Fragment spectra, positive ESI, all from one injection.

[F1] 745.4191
minor: 167.0705 [C9H11O3+], 177.1119 [C8H17O4+], 181.0500 [C9H9O4+], 195.1233 [C8H19O5+]
intermediate: 87.0443 [C4H7O2+], 109.1013 [C8H13+], 119.0854 [C9H11+], 133.0859 [C6H13O3+], 135.1172 [C10H15+], 175.1487 [C13H19+], 193.1586 [C13H21O+]
dominant: 89.0598 [C4H9O2+], 211.1693 [C13H23O2+], 745.4186 [C32H66NaO17+ precursor]
Result: [M+Na]+ of C32H66O17; best candidate, uncertain: HO-PEG16-OH, OCCOCCOCCOCCOCCOCCOCCOCCOCCOCCOCCOCCOCCOCCOCCOCCO. A better scan would help confirm this. (p = 0.57). Eluted at 2.3 min.
Possible structures for C32H66O17 [M+Na]+ (probability): HO-PEG16-OH, OCCOCCOCCOCCOCCOCCOCCOCCOCCOCCOCCOCCOCCOCCOCCOCCO, p=0.57; CCOC(O)COCCOCCOCCOCCOCCOCCOCCOCCOCCOCCOCCOCCOCCOCCO, p=0.04; other, p=0.39

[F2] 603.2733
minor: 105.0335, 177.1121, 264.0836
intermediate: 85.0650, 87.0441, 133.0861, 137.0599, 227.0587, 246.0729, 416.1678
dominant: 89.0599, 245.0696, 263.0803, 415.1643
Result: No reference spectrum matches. Formula: undetermined. Small ions: 89.0599 C4H9O2+, 87.0441 C4H7O2+. Possible markers: 89.0599 (polyethylene glycol unit). Eluted at 2.3 min.

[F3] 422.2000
intermediate: 67.0546, 89.0598, 91.0543, 125.0961, 129.0700, 148.0837, 183.1018, 225.1120
dominant: 85.0286, 105.0700, 119.0857, 147.0806, 165.0912, 285.1329
Result: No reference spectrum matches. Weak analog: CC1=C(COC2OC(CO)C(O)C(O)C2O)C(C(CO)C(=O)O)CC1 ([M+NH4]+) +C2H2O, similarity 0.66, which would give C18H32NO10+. Ranked ion formulas (unconfirmed): C22H32NO5S+ (score 0.41, explains 96%); C18H32NO10+ (score 0.14, explains 96%). Small ions: 129.0700 C10H9+, 119.0857 C9H11+, 105.0700 C8H9+, 91.0543 C7H7+, 89.0598 C4H9O2+, 85.0286 C4H5O2+, 67.0546 C5H7+. Possible markers: 91.0543 (benzyl or tropylium). Eluted at 2.7 min.

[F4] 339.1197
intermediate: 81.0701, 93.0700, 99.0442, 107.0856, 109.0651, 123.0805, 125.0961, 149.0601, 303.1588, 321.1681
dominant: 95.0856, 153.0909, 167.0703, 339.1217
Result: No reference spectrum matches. Ranked ion formulas (unconfirmed): C15H19N2O7+ (score 0.11, explains 91%). Small ions: 107.0856 C8H11+, 95.0856 C7H11+, 93.0700 C7H9+, 81.0701 C6H9+. Eluted at 2.8 min.

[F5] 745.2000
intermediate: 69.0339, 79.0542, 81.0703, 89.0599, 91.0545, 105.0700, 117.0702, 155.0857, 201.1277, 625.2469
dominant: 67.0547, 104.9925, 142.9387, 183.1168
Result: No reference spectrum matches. Formula: undetermined. Small ions: 155.0857 C12H11+, 117.0702 C9H9+, 105.0700 C8H9+, 91.0545 C7H7+, 89.0599 C4H9O2+, 81.0703 C6H9+, 79.0542 C6H7+, 67.0547 C5H7+. Possible markers: 91.0545 (benzyl or tropylium), 89.0599 (polyethylene glycol unit). Eluted at 2.8 min.

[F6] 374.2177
intermediate: 129.0910 [C7H13O2+]
dominant: 55.0548 [C4H7+], 83.0858 [C6H11+], 93.0700 [C7H9+], 97.1013 [C7H13+], 99.0441 [C5H7O2+], 107.0856 [C8H11+], 111.0805 [C7H11O+], 123.0804 [C8H11O+], 125.0962 [C8H13O+], 149.0597 [C9H9O2+], 175.0971 [C8H15O4+], 189.1123 [C9H17O4+], 245.1381 [C12H21O5+]
Result: Ion formula probably C18H32NO7+. (p = 0.62). Eluted at 2.8 min.

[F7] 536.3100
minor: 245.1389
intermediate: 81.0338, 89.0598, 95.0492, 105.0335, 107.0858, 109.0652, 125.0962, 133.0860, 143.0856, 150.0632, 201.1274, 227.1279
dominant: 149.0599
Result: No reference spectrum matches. Formula: undetermined. Small ions: 143.0856 C11H11+, 107.0858 C8H11+, 89.0598 C4H9O2+. Possible markers: 89.0598 (polyethylene glycol unit). Eluted at 2.9 min.

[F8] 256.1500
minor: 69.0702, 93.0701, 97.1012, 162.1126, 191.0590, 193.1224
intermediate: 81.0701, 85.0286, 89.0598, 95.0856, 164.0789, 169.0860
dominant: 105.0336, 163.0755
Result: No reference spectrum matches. Formula: undetermined. Small ions: 89.0598 C4H9O2+, 81.0701 C6H9+. Eluted at 2.9 min.

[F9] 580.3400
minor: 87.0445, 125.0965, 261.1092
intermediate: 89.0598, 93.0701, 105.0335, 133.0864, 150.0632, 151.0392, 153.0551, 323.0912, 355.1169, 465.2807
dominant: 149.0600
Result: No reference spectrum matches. Formula: undetermined. Small ions: 93.0701 C7H9+, 89.0598 C4H9O2+. Possible markers: 89.0598 (polyethylene glycol unit). Eluted at 2.9 min.

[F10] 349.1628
intermediate: 67.0546 [C5H7+], 81.0701 [C6H9+], 93.0699 [C7H9+], 95.0856 [C7H11+], 97.1012 [C7H13+], 109.1013 [C8H13+], 125.0962 [C8H13O+], 149.0599 [C9H9O2+], 155.1068 [C9H15O2+], 174.1208, 189.1123 [C9H17O4+], 277.2156
dominant: 173.1174 [C9H17O3+], 349.1628 [C17H26NaO6+ precursor]
Result: Ion formula probably C17H26NaO6+. (p = 0.51). Eluted at 3.0 min.
Possible structures for C17H26O6 [M+Na]+ (probability): 2-[2-[2-(2-ethoxyethoxy)ethoxy]ethoxy]ethyl benzoate, CCOCCOCCOCCOCCOC(=O)c1ccccc1, p=0.49; other, p=0.51

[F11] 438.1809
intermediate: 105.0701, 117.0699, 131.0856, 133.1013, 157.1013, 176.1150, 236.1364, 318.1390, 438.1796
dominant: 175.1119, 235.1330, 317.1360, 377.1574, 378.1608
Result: C20H30NaO9+; most likely C20H30O9 as [M+Na]+. No structure assigned. Likely class: Carboxylic acids and derivatives. What was isolated is the M+1 isotope of that ion. (p = 0.90). Eluted at 3.1 min.

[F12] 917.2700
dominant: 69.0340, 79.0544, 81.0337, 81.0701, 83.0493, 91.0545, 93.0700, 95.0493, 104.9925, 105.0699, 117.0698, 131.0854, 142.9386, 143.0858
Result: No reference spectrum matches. Formula: undetermined. Small ions: 143.0858 C11H11+, 131.0854 C10H11+, 117.0698 C9H9+, 105.0699 C8H9+, 93.0700 C7H9+, 91.0545 C7H7+, 81.0701 C6H9+, 79.0544 C6H7+. Possible markers: 91.0545 (benzyl or tropylium). Eluted at 3.1 min.

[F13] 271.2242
intermediate: 55.0548 [C4H7+], 81.0701 [C6H9+], 83.0858 [C6H11+], 95.0856 [C7H11+], 97.1013 [C7H13+], 109.1012 [C8H13+], 121.1013 [C9H13+], 133.1013 [C10H13+], 217.1954 [C16H25+ (loss of 3 H2O)], 229.1913, 235.2058 [C16H27O+ (loss of 2 H2O)]
dominant: 59.0497 [C3H7O+], 69.0703 [C5H9+], 93.0700 [C7H9+]
Result: C16H31O3+; most likely C16H30O3 as [M+H]+. No structure assigned. (p = 0.85). Eluted at 3.2 min.

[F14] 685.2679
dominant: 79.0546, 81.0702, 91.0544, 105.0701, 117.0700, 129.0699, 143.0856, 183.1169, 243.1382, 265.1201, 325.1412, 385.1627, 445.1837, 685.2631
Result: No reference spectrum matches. Ranked ion formulas (unconfirmed): C30H46NaO16+ (score 0.13, explains 96%). Small ions: 143.0856 C11H11+, 129.0699 C10H9+, 117.0700 C9H9+, 105.0701 C8H9+, 91.0544 C7H7+, 81.0702 C6H9+, 79.0546 C6H7+. Possible markers: 91.0544 (benzyl or tropylium). Eluted at 3.2 min.

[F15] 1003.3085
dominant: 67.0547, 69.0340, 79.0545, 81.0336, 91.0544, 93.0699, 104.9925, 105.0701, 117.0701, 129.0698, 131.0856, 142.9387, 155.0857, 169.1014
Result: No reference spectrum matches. Formula: undetermined. Small ions: 169.1014 C13H13+, 155.0857 C12H11+, 131.0856 C10H11+, 129.0698 C10H9+, 117.0701 C9H9+, 105.0701 C8H9+, 93.0699 C7H9+, 91.0544 C7H7+, 79.0545 C6H7+, 69.0340 C4H5O+, 67.0547 C5H7+. Possible markers: 91.0544 (benzyl or tropylium). Eluted at 3.2 min.

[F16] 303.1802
intermediate: 57.0340 [C3H5O+], 57.0704 [C4H9+], 60.0449, 71.0131 [C3H3O2+], 81.0701 [C6H9+], 95.0856 [C7H11+], 127.0755 [C7H11O2+], 131.0338 [C5H7O4+], 145.0861 [C7H13O3+], 173.0444 [C7H9O5+], 181.1225 [C11H17O2+], 225.1488 [C13H21O3+ (loss of C2H6O3)], 303.1810 [C15H27O6+ precursor]
dominant: 89.0235 [C3H5O3+]
Result: C15H27O6+; most likely C15H26O6 as [M+H]+. No structure assigned. (p = 0.71). Eluted at 3.2 min.

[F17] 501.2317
intermediate: 59.0497 [C3H7O+], 71.0495 [C4H7O+], 81.0701 [C6H9+], 99.0441 [C5H7O2+], 131.0857 [C10H11+], 155.0858 [C12H11+], 157.1014 [C12H13+], 183.1171 [C14H15+]
dominant: 83.0494 [C5H7O+], 95.0493 [C6H7O+], 117.0700 [C9H9+], 143.0857 [C11H11+], 159.1170 [C12H15+], 201.1274 [C14H17O+]
Result: Ion formula probably C24H37O11+. This ion alone may not settle the call. (p = 0.88). Eluted at 3.2 min.

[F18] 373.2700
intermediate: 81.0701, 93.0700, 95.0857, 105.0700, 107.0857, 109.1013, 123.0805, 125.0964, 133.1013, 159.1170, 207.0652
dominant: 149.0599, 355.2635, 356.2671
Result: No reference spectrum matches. Formula: undetermined. Small ions: 159.1170 C12H15+, 133.1013 C10H13+, 109.1013 C8H13+, 107.0857 C8H11+, 105.0700 C8H9+, 95.0857 C7H11+, 93.0700 C7H9+, 81.0701 C6H9+. Eluted at 3.3 min.

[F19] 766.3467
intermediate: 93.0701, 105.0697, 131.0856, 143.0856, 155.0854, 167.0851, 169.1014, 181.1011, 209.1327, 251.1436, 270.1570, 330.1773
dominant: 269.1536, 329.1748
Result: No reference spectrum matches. Formula: undetermined. Small ions: 169.1014 C13H13+, 155.0854 C12H11+, 143.0856 C11H11+, 131.0856 C10H11+, 105.0697 C8H9+, 93.0701 C7H9+. Eluted at 3.3 min.

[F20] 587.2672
intermediate: 105.0700 [C8H9+], 117.0699 [C9H9+], 131.0856 [C10H11+], 141.0699 [C11H9+], 147.0805 [C10H11O+], 209.1336 [C16H17+]
dominant: 59.0497 [C3H7O+], 83.0493 [C5H7O+], 95.0492 [C6H7O+], 129.0701 [C10H9+], 143.0857 [C11H11+], 169.1012 [C13H13+], 185.1325 [C14H17+], 227.1440 [C16H19O+]
Result: Ion formula probably C28H43O13+. (p = 0.82). Eluted at 3.4 min.

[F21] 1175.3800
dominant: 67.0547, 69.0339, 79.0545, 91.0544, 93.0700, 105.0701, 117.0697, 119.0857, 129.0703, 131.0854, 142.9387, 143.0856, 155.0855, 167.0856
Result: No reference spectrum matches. Formula: undetermined. Small ions: 155.0855 C12H11+, 143.0856 C11H11+, 131.0854 C10H11+, 129.0703 C10H9+, 119.0857 C9H11+, 117.0697 C9H9+, 105.0701 C8H9+, 93.0700 C7H9+, 91.0544 C7H7+, 79.0545 C6H7+, 67.0547 C5H7+. Possible markers: 91.0544 (benzyl or tropylium). Eluted at 3.4 min.

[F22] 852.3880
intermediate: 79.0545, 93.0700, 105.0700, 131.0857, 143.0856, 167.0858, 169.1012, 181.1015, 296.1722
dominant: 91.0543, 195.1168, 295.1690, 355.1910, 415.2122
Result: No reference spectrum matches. Formula: undetermined. Small ions: 169.1012 C13H13+, 143.0856 C11H11+, 131.0857 C10H11+, 105.0700 C8H9+, 93.0700 C7H9+, 91.0543 C7H7+, 79.0545 C6H7+. Possible markers: 91.0543 (benzyl or tropylium). Eluted at 3.4 min.

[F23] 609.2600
dominant: 81.0701 [C6H9+], 89.0599, 95.0856 [C7H11+], 97.1012 [C7H13+], 107.0857 [C8H11+], 125.0963 [C8H13O+], 133.0860, 149.0600 [C9H9O2+], 189.1121 [C9H17O4+], 209.0788, 227.1261, 245.1372 [C12H21O5+], 489.2099 [C33H29O4+], 549.2303 [C35H33O6+ (loss of CH4N2O)]
Result: Ion formula probably C36H37N2O7+. This ion alone may not settle the call. (p = 0.50). Eluted at 3.5 min.

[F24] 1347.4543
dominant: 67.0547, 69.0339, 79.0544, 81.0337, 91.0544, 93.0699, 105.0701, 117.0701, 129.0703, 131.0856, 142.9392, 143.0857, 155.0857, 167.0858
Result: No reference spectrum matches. Formula: undetermined. Small ions: 155.0857 C12H11+, 143.0857 C11H11+, 131.0856 C10H11+, 129.0703 C10H9+, 117.0701 C9H9+, 105.0701 C8H9+, 93.0699 C7H9+, 91.0544 C7H7+, 79.0544 C6H7+, 67.0547 C5H7+. Possible markers: 91.0544 (benzyl or tropylium). Eluted at 3.6 min.

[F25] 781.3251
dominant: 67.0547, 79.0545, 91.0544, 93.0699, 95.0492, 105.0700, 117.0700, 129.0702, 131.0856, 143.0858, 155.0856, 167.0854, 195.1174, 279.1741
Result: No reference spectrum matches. Formula: undetermined. Small ions: 155.0856 C12H11+, 143.0858 C11H11+, 131.0856 C10H11+, 129.0702 C10H9+, 117.0700 C9H9+, 105.0700 C8H9+, 93.0699 C7H9+, 91.0544 C7H7+, 79.0545 C6H7+, 67.0547 C5H7+. Possible markers: 91.0544 (benzyl or tropylium). Eluted at 3.6 min.

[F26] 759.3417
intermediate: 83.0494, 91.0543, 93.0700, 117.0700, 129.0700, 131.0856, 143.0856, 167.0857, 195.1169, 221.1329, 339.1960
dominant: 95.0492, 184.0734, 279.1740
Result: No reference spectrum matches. Ranked ion formulas (unconfirmed): C36H55O17+ (score 0.30, explains 100%). Small ions: 143.0856 C11H11+, 131.0856 C10H11+, 129.0700 C10H9+, 117.0700 C9H9+, 93.0700 C7H9+, 91.0543 C7H7+. Possible markers: 91.0543 (benzyl or tropylium). Eluted at 3.6 min.

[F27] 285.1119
minor: 71.0859, 95.0856, 99.0805, 106.0371, 113.0962, 141.0910, 221.1899
intermediate: 150.0632, 164.0789, 169.1225
dominant: 91.0543 [C7H7+], 105.0336 [C7H5O+], 149.0599 [C9H9O2+], 163.0756 [C10H11O2+]
Result: [M+H]+ of C17H16O4; best candidate, uncertain: 2-(2-phenylacetyl)oxyethyl benzoate, O=C(Cc1ccccc1)OCCOC(=O)c1ccccc1. Likely class: Benzene and substituted derivatives. (p = 0.52). Eluted at 3.6 min.
Possible structures for C17H16O4 [M+H]+ (probability): 2-(2-phenylacetyl)oxyethyl benzoate, O=C(Cc1ccccc1)OCCOC(=O)c1ccccc1, p=0.52; other, p=0.48

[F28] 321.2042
minor: 55.0548 [C4H7+], 57.0704 [C4H9+], 81.0701 [C6H9+], 83.0494 [C5H7O+], 84.0446, 90.0268, 95.0857 [C7H11+], 109.1013 [C8H13+], 123.1175 [C9H15+], 124.1204, 127.0751 [C7H11O2+], 145.0862 [C7H13O3+]
intermediate: 89.0235 [C3H5O3+]
dominant: 321.2036 [C17H30NaO4+ precursor]
Result: Tentatively the lipid FA 17:2;O2 (C17H30O4, [M+Na]+). (p = 0.53). Eluted at 3.8 min.

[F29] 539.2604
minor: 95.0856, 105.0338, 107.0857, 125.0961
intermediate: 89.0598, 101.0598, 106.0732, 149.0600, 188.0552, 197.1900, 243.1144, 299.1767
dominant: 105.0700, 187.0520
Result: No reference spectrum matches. Formula: undetermined. Small ions: 105.0700 C8H9+, 89.0598 C4H9O2+. Eluted at 3.8 min.

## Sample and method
Source: Homo sapiens
Acquired on: Q Exactive
Material: feces
Extract: ethanol-water (9:1)
Method: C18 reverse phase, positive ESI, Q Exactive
Time: day 4
Tags: SEED, untargeted metabolomics, fecal
